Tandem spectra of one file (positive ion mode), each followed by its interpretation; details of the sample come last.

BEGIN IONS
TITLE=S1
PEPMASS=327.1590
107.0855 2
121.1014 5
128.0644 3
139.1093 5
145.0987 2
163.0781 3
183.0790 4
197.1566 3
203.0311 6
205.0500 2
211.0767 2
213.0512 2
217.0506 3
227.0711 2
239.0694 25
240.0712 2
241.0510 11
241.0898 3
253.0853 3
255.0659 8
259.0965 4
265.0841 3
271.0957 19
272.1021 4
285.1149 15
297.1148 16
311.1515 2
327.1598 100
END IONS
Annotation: The ion is C20H23O4+. A better scan would help confirm this. Retention 3.1 min.

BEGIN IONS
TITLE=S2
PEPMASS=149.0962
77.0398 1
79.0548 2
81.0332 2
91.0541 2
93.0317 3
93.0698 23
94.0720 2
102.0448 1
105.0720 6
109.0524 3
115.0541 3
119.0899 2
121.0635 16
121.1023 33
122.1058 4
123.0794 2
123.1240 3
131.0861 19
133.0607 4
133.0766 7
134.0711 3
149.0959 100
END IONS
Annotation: The ion is C10H13O+. A better scan would help confirm this. Retention 3.1 min.

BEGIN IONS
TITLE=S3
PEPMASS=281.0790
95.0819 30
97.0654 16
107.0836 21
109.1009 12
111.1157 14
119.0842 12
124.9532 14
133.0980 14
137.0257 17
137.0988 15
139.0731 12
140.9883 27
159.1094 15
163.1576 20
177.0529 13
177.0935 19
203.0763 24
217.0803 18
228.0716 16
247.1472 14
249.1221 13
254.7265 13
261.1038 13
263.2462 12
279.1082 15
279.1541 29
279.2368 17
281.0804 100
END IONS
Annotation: Ion formula probably C15H14NaO4+. A better scan would help confirm this. Much of the strong signal is not assigned to this ion. Retention 3.1 min.

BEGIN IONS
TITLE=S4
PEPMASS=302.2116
81.0704 4 C6H9+
96.0810 2 C6H10N+
98.0952 2
110.0967 26 C7H12N+
123.1150 2
133.0326 2
137.0562 3
141.0711 1
148.0773 2
150.0920 13 C9H12NO+
162.1253 2
170.0438 2
170.0608 2
176.1427 2 C12H18N+
202.0853 2
212.0722 2
229.0853 2
233.1380 2
234.1532 2
241.0789 1
243.0571 2
267.1023 2
272.0475 2
285.0598 2
285.1184 1
300.0962 5
300.1985 11
302.2116 100 C19H28NO2+ (precursor)
END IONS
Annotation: Ion formula probably C19H28NO2+. Confidence 0.80. Retention 3.2 min.

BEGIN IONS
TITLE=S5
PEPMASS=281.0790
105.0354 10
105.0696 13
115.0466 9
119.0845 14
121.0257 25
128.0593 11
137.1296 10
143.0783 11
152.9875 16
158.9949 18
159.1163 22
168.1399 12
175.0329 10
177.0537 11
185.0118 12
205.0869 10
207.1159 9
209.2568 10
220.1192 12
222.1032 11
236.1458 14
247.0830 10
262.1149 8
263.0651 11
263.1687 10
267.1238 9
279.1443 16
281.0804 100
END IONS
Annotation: Ion formula probably C15H14NaO4+. Retention 3.2 min.

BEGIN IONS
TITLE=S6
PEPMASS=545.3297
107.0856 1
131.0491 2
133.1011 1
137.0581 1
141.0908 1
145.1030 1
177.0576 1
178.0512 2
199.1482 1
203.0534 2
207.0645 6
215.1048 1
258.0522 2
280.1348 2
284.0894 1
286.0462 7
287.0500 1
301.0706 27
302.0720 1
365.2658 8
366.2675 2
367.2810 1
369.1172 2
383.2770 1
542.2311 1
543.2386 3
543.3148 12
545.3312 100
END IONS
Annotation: Losses from the precursor: C6H12O6 to 365.2658. Fragments with one fitting formula: 141.0908 C8H13O2+. No confident formula. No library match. Retention 3.2 min.

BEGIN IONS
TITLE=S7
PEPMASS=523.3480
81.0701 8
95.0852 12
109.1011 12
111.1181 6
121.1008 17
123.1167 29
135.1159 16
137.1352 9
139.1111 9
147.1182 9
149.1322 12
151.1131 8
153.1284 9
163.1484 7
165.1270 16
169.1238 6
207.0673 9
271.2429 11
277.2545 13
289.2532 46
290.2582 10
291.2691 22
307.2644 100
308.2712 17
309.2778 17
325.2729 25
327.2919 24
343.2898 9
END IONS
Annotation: Fragments with one fitting formula: 163.1484 C12H19+, 149.1322 C11H17+, 123.1167 C9H15+, 121.1008 C9H13+, 109.1011 C8H13+, 95.0852 C7H11+, 81.0701 C6H9+. No confident formula. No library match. Retention 3.2 min.

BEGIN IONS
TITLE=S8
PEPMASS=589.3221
93.0698 11 C7H9+
95.0861 10 C7H11+
105.0695 12 C8H9+
107.0858 18 C8H11+
109.1003 16
121.1006 21 C9H13+
123.1172 33 C9H15+
131.0844 9
133.1011 24 C10H13+
135.1163 14 C10H15+
139.1133 17
145.0308 8
145.1017 11 C11H13+
147.1175 10 C11H15+
167.1062 8 C10H15O2+
175.0386 9 C10H7O3+
177.1623 9
207.0661 27 C11H11O4+
269.2271 10 C20H29+
287.2384 23
305.2453 35
306.2549 11 C20H34O2+•
307.2622 10
323.2584 100 C20H35O3+
324.2647 24
325.2733 8 C20H37O3+
587.2379 8
587.2975 12
END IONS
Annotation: Ion formula probably C29H49O12+. Confidence 0.77. Retention 3.2 min.

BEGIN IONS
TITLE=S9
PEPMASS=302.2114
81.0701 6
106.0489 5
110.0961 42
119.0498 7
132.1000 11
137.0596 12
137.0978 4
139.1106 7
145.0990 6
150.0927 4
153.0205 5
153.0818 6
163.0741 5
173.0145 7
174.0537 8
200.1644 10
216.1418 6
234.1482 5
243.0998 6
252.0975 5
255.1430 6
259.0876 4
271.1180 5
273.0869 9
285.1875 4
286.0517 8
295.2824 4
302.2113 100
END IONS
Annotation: Ion formula probably C19H28NO2+. A better scan would help confirm this. Retention 3.2 min.

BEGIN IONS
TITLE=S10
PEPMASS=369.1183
97.0240 3
109.0292 14 C6H5O2+
119.0497 10 C8H7O+
121.0999 4
145.0291 3
147.0425 11
160.0173 3
175.0043 6
175.0398 30 C10H7O3+
176.0443 4
177.0529 11
179.0703 4 C10H11O3+
187.0329 3
187.1238 3
192.0473 3
204.9591 3
207.0654 100 C11H11O4+
208.0676 15
215.1444 4
217.0834 3
229.0857 3
237.1342 4
245.0774 4
327.1522 5
351.1081 20 C17H19O8+ (H2O lost)
352.1171 4
367.2116 9
369.1216 17 C17H21O9+ (precursor)
END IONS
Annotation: Likely formula C17H20O9 ([M+H]+, ion C17H21O9+). Class: Cinnamic acids and derivatives. Confidence 0.89. Retention 3.3 min.

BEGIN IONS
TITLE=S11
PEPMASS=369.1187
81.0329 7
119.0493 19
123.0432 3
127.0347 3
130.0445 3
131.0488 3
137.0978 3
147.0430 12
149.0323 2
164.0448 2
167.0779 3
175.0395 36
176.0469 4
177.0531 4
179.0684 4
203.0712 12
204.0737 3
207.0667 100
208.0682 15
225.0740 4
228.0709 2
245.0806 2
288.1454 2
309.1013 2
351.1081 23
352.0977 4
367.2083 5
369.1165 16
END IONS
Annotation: The ion is C17H21O9+. A better scan would help confirm this. Retention 3.3 min.

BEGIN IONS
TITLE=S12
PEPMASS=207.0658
76.0304 2
77.0378 2
91.0550 10 C7H7+
118.0424 4
119.0244 2
119.0499 34 C8H7O+ (C3H4O3 lost)
121.0288 4 C7H5O2+ (C4H6O2 lost)
133.0916 2
136.0438 3
145.0901 3
147.0455 46
148.0485 3
148.0818 2
148.1008 3
149.0237 7 C8H5O3+ (C3H6O lost)
157.0410 2
158.0469 2
161.0479 2
161.0985 2
164.0429 3
173.0190 2
174.8329 3
175.0397 84 C10H7O3+ (CH4O lost)
176.0446 7
179.0717 9
189.0549 7 C11H9O3+ (H2O lost)
192.0443 2
207.0657 100 C11H11O4+ (precursor)
END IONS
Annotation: The ion is C11H11O4+. A better scan would help confirm this. Confidence 0.98. Retention 3.3 min.

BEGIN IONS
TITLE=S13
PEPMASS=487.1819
81.0679 10
95.0853 28 C7H11+
105.0687 12
109.1005 13 C8H13+
119.0867 10
121.1021 11 C9H13+
135.1158 12
137.0640 9
145.0290 14 C9H5O2+
145.1021 24 C11H13+
147.1189 9
149.0594 11 C9H9O2+
149.0961 9 C10H13O+
149.1289 10
163.0750 19 C10H11O2+
177.0552 58 C10H9O3+
181.0858 10 C10H13O3+
201.1637 26 C15H21+
219.0664 13
219.1740 60 C15H23O+
229.0491 12 C13H9O4+
229.0860 13 C14H13O3+
237.1856 14 C15H25O2+
249.0621 10
259.0980 100
260.0990 20
325.1257 9
485.1998 17
END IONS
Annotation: Likely formula C22H30O12 ([M+H]+, ion C22H31O12+). Confidence 0.80. Retention 3.4 min.

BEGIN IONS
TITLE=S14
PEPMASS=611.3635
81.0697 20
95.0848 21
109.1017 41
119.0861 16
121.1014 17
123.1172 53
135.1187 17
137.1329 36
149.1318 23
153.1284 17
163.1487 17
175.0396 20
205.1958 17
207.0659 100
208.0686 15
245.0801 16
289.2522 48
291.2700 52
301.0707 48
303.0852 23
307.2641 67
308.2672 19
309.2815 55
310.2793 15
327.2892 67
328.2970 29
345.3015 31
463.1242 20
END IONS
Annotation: Fragments with one fitting formula: 163.1487 C12H19+, 137.1329 C10H17+, 123.1172 C9H15+, 121.1014 C9H13+, 119.0861 C9H11+, 109.1017 C8H13+, 81.0697 C6H9+. No confident formula. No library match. Retention 3.4 min.

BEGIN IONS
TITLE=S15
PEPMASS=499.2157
81.0682 4
109.1014 4 C8H13+
119.0865 4 C9H11+
121.1011 3 C9H13+
127.0385 3 C6H7O3+
131.0890 4
133.1016 5 C10H13+
145.1014 7 C11H13+
159.1178 6 C12H15+
161.1329 6 C12H17+
201.1646 11 C15H21+
203.1841 4
217.1586 6 C15H21O+
219.1763 6
231.0564 3
233.1521 8 C13H22NaO2+
235.1703 5 C15H23O2+
249.1091 3 C12H18NaO4+
251.1631 7
253.1803 4 C15H25O3+
259.0955 6
289.0522 3
413.2162 10 C19H34NaO8+ (C3H2O3 lost)
415.1907 3
455.2220 30
456.2290 7
497.2045 4
499.2162 100 C22H36NaO11+ (precursor)
END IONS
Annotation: Ion formula probably C22H36NaO11+. Confidence 0.58. Retention 3.4 min.

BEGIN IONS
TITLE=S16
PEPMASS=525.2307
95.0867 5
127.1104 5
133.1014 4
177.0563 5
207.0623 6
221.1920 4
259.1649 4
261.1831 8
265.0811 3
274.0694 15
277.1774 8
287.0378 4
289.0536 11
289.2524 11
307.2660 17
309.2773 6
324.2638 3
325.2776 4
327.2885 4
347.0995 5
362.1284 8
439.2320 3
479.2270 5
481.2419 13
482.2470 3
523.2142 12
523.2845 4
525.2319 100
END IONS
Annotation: Ion formula probably C24H38NaO11+. A better scan would help confirm this. Retention 3.4 min.

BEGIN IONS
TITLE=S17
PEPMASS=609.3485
81.0696 14 C6H9+
95.0865 11 C7H11+
109.1010 13 C8H13+
121.1015 14 C9H13+
123.1167 35 C9H15+
137.1319 17 C10H17+
139.1121 9 C9H15O+
147.1176 11 C11H15+
149.1326 11 C11H17+
151.1121 9 C10H15O+
153.1269 14 C10H17O+
163.1485 10 C12H19+
165.1281 20 C11H17O+
169.1241 8
181.1224 9 C11H17O2+
271.2426 14 C20H31+
277.2540 10
289.2531 71 C20H33O+
290.2565 15
291.2692 39 C20H35O+
307.2644 100 C20H35O2+
308.2674 24
309.2784 36 C20H37O2+
325.2745 31 C20H37O3+
327.2904 57 C20H39O3+
328.2936 9
345.3028 12
555.3151 8 C29H47O10+ (3 H2O lost)
END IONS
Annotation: Likely formula C29H52O13 ([M+H]+, ion C29H53O13+). This ion alone may not settle the call. Confidence 0.73. Retention 3.4 min.

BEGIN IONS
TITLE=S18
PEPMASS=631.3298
109.1018 2 C8H13+
149.0983 2
177.0568 2
207.0667 3
245.0647 5
289.0535 22 C9H14NaO9+
290.0563 3
291.2679 2 C20H35O+
316.0589 4
327.2897 3 C20H39O3+
328.1580 4
331.0833 3
363.2522 4 C22H35O4+
365.2664 21 C20H38NaO4+
366.2700 4
367.2816 6 C20H40NaO4+
381.2585 3
383.2761 12 C20H40NaO5+
384.2844 3
385.2908 4
545.3290 3 C26H50NaO10+ (C3H2O3 lost)
585.3285 6
587.3387 22 C28H52NaO11+ (CO2 lost)
588.3413 7
589.3539 7
613.3197 5 C29H50NaO12+ (H2O lost)
629.3139 17
631.3303 100 C29H52NaO13+ (precursor)
END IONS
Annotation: Likely formula C29H52O13 ([M+Na]+, ion C29H52NaO13+). Confidence 0.77. Retention 3.4 min.

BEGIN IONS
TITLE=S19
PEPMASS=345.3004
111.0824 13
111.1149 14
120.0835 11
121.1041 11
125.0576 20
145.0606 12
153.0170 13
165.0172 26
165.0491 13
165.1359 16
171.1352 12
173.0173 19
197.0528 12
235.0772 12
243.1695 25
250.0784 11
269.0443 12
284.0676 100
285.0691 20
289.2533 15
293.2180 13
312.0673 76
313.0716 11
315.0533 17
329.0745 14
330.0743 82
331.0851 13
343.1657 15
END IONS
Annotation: Fragments with one fitting formula: 145.0606 C5H9N2O3+. No confident formula. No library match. Retention 3.4 min.

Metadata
Organism or sample type: Citrus sinensis
MS platform: maXis 4G
Preparation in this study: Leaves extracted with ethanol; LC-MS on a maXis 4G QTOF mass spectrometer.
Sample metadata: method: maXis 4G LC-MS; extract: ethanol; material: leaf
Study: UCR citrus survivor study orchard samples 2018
